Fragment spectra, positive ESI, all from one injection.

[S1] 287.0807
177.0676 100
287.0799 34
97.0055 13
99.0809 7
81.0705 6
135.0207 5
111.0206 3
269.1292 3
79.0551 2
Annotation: Assigned ions: 177.0676 C7H14O3P+, 135.0207 C4H8O3P+, 99.0809 C6H11O+, 97.0055 CH6O3P+, 81.0705 C6H9+. Likely CCC1(COP(C)(=O)OC)COP(C)(=O)OC1 (C9H20O6P2, [M+H]+). Likely class: Organooxygen compounds. Retention 217 s.
Possible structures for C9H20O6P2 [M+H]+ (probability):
  CCC1(COP(C)(=O)OC)COP(C)(=O)OC1: 0.78
  other: 0.22

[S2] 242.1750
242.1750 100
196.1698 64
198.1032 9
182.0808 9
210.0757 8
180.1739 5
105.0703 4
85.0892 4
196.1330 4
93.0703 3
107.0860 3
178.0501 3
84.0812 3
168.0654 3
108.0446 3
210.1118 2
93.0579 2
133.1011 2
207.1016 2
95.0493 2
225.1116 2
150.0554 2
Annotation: Losses from the precursor: CH2O2 to 196.1698. Fragment formulas: 196.1698 C12H22NO+, 196.1330 C11H18NO2+, 107.0860 C8H11+, 105.0703 C8H9+, 93.0703 C7H9+, 84.0812 C5H10N+. Likely formula C13H23NO3 ([M+H]+, ion C13H24NO3+). Retention 220 s.

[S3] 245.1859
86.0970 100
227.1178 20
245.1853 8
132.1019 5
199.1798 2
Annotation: [M+H]+ of C12H24N2O3; a weak lead is Leucylleucine, CC(C)CC(N)C(=O)NC(CC(C)C)C(=O)O or something close to it. Likely class: Carboxylic acids and derivatives. Retention 221 s.
Possible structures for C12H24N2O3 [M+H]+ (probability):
  Leucylleucine, CC(C)CC(N)C(=O)NC(CC(C)C)C(=O)O: 0.52
  H-Leu-Ile-OH, CCC(C)C(NC(=O)C(N)CC(C)C)C(=O)O: 0.07
  H-Ile-Leu-OH, CCC(C)C(N)C(=O)NC(CC(C)C)C(=O)O: 0.04
  other: 0.37

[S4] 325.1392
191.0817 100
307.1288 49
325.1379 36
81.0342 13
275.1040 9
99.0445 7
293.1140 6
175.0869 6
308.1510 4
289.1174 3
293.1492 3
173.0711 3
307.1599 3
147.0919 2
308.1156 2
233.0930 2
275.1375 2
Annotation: Losses from the precursor: H2O to 307.1288. Fragment formulas: 307.1288 C15H19N2O5+, 293.1140 C14H17N2O5+, 275.1040 C14H15N2O4+, 191.0817 C10H11N2O2+, 99.0445 C5H7O2+, 81.0342 C5H5O+. Likely Quinoxalinedione + 2Methyl +, Cc1cc2[nH]c(=O)c(=O)n(CC(O)C(O)C(O)CO)c2cc1C (C15H20N2O6, [M+H]+). Likely class: Diazanaphthalenes. Retention 227 s.
Possible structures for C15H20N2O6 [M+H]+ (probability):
  Quinoxalinedione + 2Methyl +, Cc1cc2[nH]c(=O)c(=O)n(CC(O)C(O)C(O)CO)c2cc1C: 0.81
  other: 0.19

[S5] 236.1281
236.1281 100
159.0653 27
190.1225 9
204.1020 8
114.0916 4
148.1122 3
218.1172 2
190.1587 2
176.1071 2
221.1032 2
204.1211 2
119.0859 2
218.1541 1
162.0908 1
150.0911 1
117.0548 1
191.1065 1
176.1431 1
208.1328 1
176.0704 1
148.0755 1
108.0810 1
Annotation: Losses from the precursor: CH4O to 204.1020, CH2O2 to 190.1225. Tentative composition C13H18NO3+. May be an in-source fragment. Retention 232 s.

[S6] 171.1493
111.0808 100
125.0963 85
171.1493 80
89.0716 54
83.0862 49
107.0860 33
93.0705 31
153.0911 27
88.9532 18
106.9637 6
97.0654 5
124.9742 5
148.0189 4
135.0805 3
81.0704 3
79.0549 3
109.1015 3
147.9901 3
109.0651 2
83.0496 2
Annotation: Likely formula C9H18N2O ([M+H]+, ion C9H19N2O+). A better scan would help confirm this. Retention 248 s.
Possible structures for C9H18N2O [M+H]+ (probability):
  2-amino-N-cyclohexylpropanamide, CC(N)C(=O)NC1CCCCC1: 0.05
  2-(methylamino)-N-(1-methylcyclopentyl)acetamide, CNCC(=O)NC1(C)CCCC1: 0.03
  1-Cyclohexyl-3-ethylurea, CCNC(=O)NC1CCCCC1: 0.03
  other: 0.89

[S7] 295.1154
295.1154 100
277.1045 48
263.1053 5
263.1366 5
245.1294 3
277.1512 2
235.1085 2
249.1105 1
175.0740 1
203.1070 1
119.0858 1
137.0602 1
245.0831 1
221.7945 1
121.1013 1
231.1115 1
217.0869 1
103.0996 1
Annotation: Losses from the precursor: H2O to 277.1045. Likely formula C13H20O6 ([M+Na]+, ion C13H20NaO6+). Retention 254 s.

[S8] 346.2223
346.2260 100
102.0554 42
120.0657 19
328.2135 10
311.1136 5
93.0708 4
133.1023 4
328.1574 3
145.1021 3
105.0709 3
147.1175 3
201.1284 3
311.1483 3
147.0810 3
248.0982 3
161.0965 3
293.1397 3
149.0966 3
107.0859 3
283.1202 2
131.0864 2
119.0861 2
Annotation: Tentative formulas, best first: C17H32NO6+ (44% of fragment height). Top candidate: [M+H]+ of C17H31NO6. Under C17H32NO6+: assigned ions: 120.0657 C4H10NO3+, 102.0554 C4H8NO2+, 93.0708 C7H9+. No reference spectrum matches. Retention 257 s.

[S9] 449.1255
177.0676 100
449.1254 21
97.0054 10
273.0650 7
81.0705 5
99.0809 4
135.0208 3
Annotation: Main product ions: 273.0650 C8H19O6P2+, 177.0676 C7H14O3P+, 97.0054 CH6O3P+. [M+H]+ of C15H31O9P3; best candidate, uncertain: CCC1(COP(C)(=O)OCC2(CC)COP(C)(=O)OC2)COP(C)(=O)OC1. Likely class: Organic phosphonic acids and derivatives. Retention 262 s.
Possible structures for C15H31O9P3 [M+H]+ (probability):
  CCC1(COP(C)(=O)OCC2(CC)COP(C)(=O)OC2)COP(C)(=O)OC1: 0.68
  other: 0.32

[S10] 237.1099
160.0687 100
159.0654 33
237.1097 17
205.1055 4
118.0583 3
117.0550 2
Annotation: Composition C11H18NaO4+; not identified further. Another ion of the same compound would help confirm this. Some main peaks are unassigned, so the spectrum may be mixed. Retention 295 s.

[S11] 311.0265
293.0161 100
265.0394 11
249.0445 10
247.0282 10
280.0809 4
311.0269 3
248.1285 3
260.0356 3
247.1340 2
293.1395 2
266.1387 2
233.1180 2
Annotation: Losses from the precursor: H2O to 293.0161. Tentative formulas, best first: C11H11N4O3S2+ (47% of fragment height). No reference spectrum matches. Retention 300 s.

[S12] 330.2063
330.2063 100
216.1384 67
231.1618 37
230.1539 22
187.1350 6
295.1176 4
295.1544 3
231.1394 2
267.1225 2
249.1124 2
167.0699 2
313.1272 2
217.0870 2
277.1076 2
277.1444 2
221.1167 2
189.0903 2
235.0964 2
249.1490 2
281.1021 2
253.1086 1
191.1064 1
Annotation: Likely formula C20H27NO3 ([M+H]+, ion C20H28NO3+). Retention 308 s.

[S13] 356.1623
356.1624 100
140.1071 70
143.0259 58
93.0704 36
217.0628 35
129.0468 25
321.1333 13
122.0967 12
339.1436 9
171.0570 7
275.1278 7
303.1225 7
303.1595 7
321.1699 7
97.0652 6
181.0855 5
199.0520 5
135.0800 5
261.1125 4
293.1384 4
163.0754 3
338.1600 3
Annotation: Reads as calcium adduct ion (CaC15H28N2O5+). Retention 308 s.

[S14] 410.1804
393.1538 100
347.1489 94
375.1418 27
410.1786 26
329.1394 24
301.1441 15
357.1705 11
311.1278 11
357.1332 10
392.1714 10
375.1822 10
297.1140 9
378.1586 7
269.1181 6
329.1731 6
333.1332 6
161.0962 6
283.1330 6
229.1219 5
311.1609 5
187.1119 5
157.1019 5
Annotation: Losses from the precursor: NH3 to 393.1538, H2O to 392.1714. Likely formula C20H24O8 ([M+NH4]+, ion C20H28NO8+). Retention 310 s.

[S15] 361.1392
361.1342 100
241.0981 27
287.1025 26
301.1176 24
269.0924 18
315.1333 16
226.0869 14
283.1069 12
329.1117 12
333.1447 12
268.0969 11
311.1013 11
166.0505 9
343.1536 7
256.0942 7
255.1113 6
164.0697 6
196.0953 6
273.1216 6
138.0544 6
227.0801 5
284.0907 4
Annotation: Losses from the precursor: CO to 333.1447, CH2O2 to 315.1333, C2H4O2 to 301.1176. No formula scored well. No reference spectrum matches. Retention 311 s.

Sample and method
Source given for the study: environmental samples
Instrument: Q Exactive
Material: seawater dissolved organic matter
Method: acidic mobile phase
Setting: surface seawater, pier
Dataset: 2D-DOM I
